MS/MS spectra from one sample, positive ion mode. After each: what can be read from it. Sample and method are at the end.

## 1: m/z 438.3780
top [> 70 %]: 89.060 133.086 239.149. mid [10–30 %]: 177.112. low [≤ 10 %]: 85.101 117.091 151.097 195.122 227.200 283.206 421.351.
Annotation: Fragments with one fitting formula: 133.086 C6H13O3+, 89.060 C4H9O2+, 85.101 C6H13+. Commonly read as 133.086 (polyethylene glycol unit), 89.060 (polyethylene glycol unit), though other structures fit. Retention 662 s.

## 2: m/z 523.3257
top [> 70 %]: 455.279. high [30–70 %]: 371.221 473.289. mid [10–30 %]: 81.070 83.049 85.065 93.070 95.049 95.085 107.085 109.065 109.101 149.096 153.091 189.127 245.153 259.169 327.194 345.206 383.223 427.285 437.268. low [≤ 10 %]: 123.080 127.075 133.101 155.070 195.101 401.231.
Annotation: Fragments with one fitting formula: 155.070 C8H11O3+, 149.096 C10H13O+, 133.101 C10H13+, 127.075 C7H11O2+, 123.080 C8H11O+, 109.101 C8H13+, 109.065 C7H9O+, 107.085 C8H11+, 95.085 C7H11+, 93.070 C7H9+, 83.049 C5H7O+, 81.070 C6H9+. Retention 651 s.

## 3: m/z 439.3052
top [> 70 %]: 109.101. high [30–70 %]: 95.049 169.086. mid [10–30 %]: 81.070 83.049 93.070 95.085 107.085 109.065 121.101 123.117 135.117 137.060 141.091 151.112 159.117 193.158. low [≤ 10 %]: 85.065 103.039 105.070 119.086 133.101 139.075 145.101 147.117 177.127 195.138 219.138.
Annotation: Fragments with one fitting formula: 159.117 C12H15+, 151.112 C10H15O+, 147.117 C11H15+, 135.117 C10H15+, 133.101 C10H13+, 123.117 C9H15+, 121.101 C9H13+, 119.086 C9H11+, 109.101 C8H13+, 109.065 C7H9O+, 107.085 C8H11+, 105.070 C8H9+, 103.039 C4H7O3+, 95.085 C7H11+, 93.070 C7H9+, 85.065 C5H9O+, 83.049 C5H7O+, 81.070 C6H9+. Retention 644 s.

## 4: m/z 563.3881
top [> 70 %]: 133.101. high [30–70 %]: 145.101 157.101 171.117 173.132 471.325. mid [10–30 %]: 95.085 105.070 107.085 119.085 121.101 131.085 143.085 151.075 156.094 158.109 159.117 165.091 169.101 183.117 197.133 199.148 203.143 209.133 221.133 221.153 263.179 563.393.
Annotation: Fragments with one fitting formula: 173.132 C13H17+, 171.117 C13H15+, 169.101 C13H13+, 159.117 C12H15+, 157.101 C12H13+, 143.085 C11H11+, 133.101 C10H13+, 131.085 C10H11+, 121.101 C9H13+, 119.085 C9H11+, 107.085 C8H11+, 105.070 C8H9+, 95.085 C7H11+. Retention 656 s.

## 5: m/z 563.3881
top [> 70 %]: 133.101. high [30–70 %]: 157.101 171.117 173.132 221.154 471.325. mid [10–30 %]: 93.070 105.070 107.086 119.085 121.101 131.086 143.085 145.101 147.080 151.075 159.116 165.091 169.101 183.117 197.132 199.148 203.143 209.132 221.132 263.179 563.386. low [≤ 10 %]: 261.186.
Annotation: Fragments with one fitting formula: 173.132 C13H17+, 171.117 C13H15+, 169.101 C13H13+, 159.116 C12H15+, 157.101 C12H13+, 143.085 C11H11+, 133.101 C10H13+, 131.086 C10H11+, 121.101 C9H13+, 119.085 C9H11+, 107.086 C8H11+, 105.070 C8H9+, 93.070 C7H9+. Retention 650 s.

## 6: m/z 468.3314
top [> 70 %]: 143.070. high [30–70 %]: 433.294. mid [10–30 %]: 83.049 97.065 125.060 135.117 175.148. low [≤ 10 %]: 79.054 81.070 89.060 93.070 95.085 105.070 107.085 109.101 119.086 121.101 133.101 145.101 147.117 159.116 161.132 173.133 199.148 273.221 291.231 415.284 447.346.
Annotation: Fragments with one fitting formula: 143.070 C7H11O3+, 135.117 C10H15+, 133.101 C10H13+, 125.060 C7H9O2+, 121.101 C9H13+, 119.086 C9H11+, 109.101 C8H13+, 107.085 C8H11+, 97.065 C6H9O+, 95.085 C7H11+, 93.070 C7H9+, 89.060 C4H9O2+, 83.049 C5H7O+, 81.070 C6H9+. Retention 655 s.

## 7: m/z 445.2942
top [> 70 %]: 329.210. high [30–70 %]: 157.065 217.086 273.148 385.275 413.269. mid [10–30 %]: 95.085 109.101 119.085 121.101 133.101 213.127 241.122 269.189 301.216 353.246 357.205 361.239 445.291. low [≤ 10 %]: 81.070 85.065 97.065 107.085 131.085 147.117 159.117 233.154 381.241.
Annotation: Fragments with one fitting formula: 159.117 C12H15+, 147.117 C11H15+, 133.101 C10H13+, 131.085 C10H11+, 121.101 C9H13+, 119.085 C9H11+, 109.101 C8H13+, 107.085 C8H11+, 97.065 C6H9O+, 95.085 C7H11+, 85.065 C5H9O+, 81.070 C6H9+. Retention 658 s.

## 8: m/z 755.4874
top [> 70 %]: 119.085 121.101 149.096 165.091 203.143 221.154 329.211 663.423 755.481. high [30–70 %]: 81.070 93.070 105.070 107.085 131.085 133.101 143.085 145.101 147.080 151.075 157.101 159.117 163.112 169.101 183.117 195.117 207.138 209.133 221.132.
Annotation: Fragments with one fitting formula: 169.101 C13H13+, 159.117 C12H15+, 157.101 C12H13+, 149.096 C10H13O+, 143.085 C11H11+, 133.101 C10H13+, 131.085 C10H11+, 121.101 C9H13+, 119.085 C9H11+, 107.085 C8H11+, 105.070 C8H9+, 93.070 C7H9+, 81.070 C6H9+. Retention 651 s.
